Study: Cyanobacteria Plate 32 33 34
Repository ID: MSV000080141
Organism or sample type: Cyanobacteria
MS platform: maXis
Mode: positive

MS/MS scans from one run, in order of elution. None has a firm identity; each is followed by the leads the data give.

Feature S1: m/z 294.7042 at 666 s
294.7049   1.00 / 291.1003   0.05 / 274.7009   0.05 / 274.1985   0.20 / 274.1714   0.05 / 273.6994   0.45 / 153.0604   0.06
Likely inorganic or metal-containing ion. A better scan would help confirm this.

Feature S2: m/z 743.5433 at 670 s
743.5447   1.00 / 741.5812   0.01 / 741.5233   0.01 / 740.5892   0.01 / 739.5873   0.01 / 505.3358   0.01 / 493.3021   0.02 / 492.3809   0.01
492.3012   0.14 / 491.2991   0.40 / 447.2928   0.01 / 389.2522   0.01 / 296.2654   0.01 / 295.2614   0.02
Tentative composition C43H76NaO8+. This ion alone may not settle the call.

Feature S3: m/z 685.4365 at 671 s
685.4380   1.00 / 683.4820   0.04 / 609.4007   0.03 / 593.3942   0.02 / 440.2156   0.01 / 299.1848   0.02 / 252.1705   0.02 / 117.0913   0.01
Tentative composition C42H63NaO4P+. This ion alone may not settle the call.

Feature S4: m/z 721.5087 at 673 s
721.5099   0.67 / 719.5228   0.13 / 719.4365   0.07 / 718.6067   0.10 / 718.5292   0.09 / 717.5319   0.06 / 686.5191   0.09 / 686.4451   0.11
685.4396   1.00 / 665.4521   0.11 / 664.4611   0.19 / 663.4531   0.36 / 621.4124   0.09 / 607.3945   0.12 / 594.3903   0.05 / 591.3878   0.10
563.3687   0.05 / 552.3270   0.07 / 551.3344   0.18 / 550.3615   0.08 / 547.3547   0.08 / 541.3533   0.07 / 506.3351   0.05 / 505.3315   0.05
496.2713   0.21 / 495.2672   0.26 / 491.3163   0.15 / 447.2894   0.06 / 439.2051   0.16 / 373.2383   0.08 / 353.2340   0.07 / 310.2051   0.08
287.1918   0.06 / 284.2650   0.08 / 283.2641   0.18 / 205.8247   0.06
Tentative composition C44H70N2O4P+. This ion alone may not settle the call.

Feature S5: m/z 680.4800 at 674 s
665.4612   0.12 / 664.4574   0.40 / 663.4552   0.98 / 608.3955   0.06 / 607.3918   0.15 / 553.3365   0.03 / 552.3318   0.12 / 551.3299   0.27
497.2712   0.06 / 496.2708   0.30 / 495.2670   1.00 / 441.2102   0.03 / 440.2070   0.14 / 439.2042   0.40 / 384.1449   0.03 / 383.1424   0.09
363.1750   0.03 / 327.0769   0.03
Likely Tris(2,4-di-tert-butylphenyl)phosphate, CC(C)(C)c1ccc(OP(=O)(Oc2ccc(C(C)(C)C)cc2C(C)(C)C)Oc2ccc(C(C)(C)C)cc2C(C)(C)C)c(C(C)(C)C)c1 (C42H63O4P, [M+NH4]+). Class: Organic phosphoric acids and derivatives.
Possible structures for C42H63O4P [M+NH4]+ (probability): Tris(2,4-di-tert-butylphenyl)phosphate, CC(C)(C)c1ccc(OP(=O)(Oc2ccc(C(C)(C)C)cc2C(C)(C)C)Oc2ccc(C(C)(C)C)cc2C(C)(C)C)c(C(C)(C)C)c1: 79%; not listed: 21%
Peak assignments: m/z 383.1424 C22H24O4P+; m/z 439.2042 C26H32O4P+; m/z 495.2670 C30H40O4P+; m/z 551.3299 C34H48O4P+; m/z 607.3918 C38H56O4P+; m/z 663.4552 C42H64O4P+

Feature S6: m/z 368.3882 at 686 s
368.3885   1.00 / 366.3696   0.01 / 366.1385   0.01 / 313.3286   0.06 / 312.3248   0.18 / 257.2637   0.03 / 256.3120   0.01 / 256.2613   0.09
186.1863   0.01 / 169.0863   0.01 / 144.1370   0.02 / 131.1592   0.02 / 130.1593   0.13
Ion formula C24H50NO+; adduct and structure open. A better scan would help confirm this.
Peak assignments: m/z 130.1593 C8H20N+; m/z 186.1863 C11H24NO+; m/z 312.3248 C20H42NO+; m/z 368.3885 C24H50NO+ (precursor)

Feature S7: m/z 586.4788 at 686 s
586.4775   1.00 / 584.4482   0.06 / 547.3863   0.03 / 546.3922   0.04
Ion formula C35H65NNaO4+; adduct and structure open. This ion alone may not settle the call.

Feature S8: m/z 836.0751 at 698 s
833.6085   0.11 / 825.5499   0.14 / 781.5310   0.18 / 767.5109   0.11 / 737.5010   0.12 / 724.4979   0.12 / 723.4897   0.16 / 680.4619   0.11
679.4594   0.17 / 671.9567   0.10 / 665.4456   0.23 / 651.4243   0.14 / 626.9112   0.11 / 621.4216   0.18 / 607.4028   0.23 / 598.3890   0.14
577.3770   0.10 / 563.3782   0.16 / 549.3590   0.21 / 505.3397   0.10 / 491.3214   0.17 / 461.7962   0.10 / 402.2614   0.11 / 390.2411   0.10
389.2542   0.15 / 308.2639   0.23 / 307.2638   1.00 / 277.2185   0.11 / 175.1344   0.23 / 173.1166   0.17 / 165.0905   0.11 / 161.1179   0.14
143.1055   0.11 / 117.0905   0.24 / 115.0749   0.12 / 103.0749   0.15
Small ions: 161.1179 C8H17O3+.

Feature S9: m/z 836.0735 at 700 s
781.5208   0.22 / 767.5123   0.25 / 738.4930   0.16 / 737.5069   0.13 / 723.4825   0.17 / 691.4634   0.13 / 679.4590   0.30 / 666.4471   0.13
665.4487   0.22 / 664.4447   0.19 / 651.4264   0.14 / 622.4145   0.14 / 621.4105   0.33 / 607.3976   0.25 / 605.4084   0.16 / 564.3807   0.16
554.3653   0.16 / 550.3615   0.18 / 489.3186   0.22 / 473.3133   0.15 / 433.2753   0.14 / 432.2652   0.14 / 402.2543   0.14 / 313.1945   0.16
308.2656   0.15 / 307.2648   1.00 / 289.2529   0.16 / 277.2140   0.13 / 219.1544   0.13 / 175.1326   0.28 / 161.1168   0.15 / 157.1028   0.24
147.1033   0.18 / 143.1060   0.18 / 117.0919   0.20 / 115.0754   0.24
Small ions: 117.0919 C6H13O2+.

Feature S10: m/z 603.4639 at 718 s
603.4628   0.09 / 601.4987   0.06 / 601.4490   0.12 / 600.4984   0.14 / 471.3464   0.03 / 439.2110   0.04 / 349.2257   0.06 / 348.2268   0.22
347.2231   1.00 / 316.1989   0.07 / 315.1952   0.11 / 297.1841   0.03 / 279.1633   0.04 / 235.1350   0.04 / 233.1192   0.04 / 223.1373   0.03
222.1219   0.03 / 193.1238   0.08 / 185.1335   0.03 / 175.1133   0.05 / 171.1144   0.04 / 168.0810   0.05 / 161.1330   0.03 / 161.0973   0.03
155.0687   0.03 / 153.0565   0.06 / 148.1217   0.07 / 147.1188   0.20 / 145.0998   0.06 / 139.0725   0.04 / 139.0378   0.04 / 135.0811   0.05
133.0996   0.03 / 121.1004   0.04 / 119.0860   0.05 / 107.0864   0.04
C37H63O6+; most likely C37H62O6 as [M+H]+. No structure assigned. A better scan would help confirm this.
Possible structures for C37H62O6 [M+H]+ (probability): CCCCCCCCCCCCCCCC(=O)OC(C)C=C(C)C(CCC(C)=CCc1oc(OC)c(C)c(=O)c1C)OC (in silico): 11%; not listed: 89%
Peak assignments: m/z 119.0860 C9H11+; m/z 135.0811 C9H11O+; m/z 315.1952 C20H27O3+; m/z 347.2231 C21H31O4+; m/z 603.4628 C37H63O6+ (precursor)

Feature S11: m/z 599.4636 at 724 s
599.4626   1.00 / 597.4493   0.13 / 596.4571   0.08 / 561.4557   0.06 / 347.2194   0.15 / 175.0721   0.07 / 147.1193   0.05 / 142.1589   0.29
Small ions: 142.1589 C9H20N+. Ranked ion formulas (unconfirmed): C33H63N2O7+ (score 0.15, explains 78%).

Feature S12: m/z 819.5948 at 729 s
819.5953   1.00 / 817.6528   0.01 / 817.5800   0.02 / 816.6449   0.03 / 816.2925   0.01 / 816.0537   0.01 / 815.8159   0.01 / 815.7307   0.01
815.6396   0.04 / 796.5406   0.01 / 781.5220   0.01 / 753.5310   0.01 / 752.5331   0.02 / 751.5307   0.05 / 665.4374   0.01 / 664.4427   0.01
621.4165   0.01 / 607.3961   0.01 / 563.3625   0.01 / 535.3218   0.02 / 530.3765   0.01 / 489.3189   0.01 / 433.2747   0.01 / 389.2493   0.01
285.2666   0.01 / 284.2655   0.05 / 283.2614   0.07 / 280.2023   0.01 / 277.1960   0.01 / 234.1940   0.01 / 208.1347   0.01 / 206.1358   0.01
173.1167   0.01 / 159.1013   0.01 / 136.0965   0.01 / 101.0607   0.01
Ion formula C46H84NaO10+; adduct and structure open. This ion alone may not settle the call.

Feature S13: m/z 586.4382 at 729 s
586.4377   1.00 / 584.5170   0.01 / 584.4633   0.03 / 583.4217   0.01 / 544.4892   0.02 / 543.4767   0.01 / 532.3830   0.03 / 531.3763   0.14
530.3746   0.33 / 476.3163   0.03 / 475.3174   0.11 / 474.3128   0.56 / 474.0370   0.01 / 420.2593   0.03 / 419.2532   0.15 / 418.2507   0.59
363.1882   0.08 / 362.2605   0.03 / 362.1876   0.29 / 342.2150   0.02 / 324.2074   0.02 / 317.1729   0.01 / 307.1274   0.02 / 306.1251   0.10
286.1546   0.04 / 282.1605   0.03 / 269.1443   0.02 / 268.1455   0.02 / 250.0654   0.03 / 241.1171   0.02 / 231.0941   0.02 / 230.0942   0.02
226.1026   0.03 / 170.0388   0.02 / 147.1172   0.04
C36H61NO3P+; most likely C36H60NO3P as [M+H]+. No structure assigned. Class: Benzene and substituted derivatives.
Possible structures for C36H60NO3P [M+H]+ (probability): CCCCN(CCCC)P(=O)(Oc1ccc(C(C)(C)C)cc1C(C)(C)C)Oc1ccc(C(C)(C)C)cc1C(C)(C)C (in silico): 11%; CC(C)(C)c1cc(C(C)(C)C)c(OP(N)(=O)Oc2c(C(C)(C)C)cc(C(C)(C)C)cc2C(C)(C)C)c(C(C)(C)C)c1 (in silico): 3%; not listed: 86%
Peak assignments: m/z 147.1172 C11H15+; m/z 286.1546 C14H25NO3P+; m/z 306.1251 C16H21NO3P+; m/z 362.1876 C20H29NO3P+; m/z 418.2507 C24H37NO3P+; m/z 474.3128 C28H45NO3P+; m/z 530.3746 C32H53NO3P+; m/z 586.4377 C36H61NO3P+ (precursor)

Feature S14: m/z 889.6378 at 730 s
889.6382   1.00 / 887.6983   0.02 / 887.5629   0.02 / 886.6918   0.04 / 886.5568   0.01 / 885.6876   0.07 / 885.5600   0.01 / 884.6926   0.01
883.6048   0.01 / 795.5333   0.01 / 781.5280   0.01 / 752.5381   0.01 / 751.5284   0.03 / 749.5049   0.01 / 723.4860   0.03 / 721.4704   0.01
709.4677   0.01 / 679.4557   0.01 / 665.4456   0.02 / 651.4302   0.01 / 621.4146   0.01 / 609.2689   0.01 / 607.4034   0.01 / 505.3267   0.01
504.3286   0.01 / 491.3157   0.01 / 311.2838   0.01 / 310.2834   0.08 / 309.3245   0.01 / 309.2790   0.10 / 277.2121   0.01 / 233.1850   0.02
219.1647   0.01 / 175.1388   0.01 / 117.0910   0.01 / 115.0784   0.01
Tentative composition C50H90NaO11+. This ion alone may not settle the call.

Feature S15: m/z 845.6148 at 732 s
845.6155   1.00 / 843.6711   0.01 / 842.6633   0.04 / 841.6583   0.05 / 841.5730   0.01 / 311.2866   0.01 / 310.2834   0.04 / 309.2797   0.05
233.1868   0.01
Tentative composition C48H86NaO10+. This ion alone may not settle the call.

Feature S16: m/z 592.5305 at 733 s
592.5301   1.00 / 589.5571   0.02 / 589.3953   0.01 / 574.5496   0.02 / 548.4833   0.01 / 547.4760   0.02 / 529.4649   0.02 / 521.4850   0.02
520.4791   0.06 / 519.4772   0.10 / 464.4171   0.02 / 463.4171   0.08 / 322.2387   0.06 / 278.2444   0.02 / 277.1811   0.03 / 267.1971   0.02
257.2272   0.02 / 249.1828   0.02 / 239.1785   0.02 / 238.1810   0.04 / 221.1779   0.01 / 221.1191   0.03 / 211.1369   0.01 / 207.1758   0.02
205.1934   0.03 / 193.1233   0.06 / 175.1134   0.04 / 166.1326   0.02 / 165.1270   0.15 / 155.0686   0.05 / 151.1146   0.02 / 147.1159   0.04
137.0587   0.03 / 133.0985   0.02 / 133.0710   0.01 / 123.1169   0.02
Small ions: 123.1169 C9H15+.
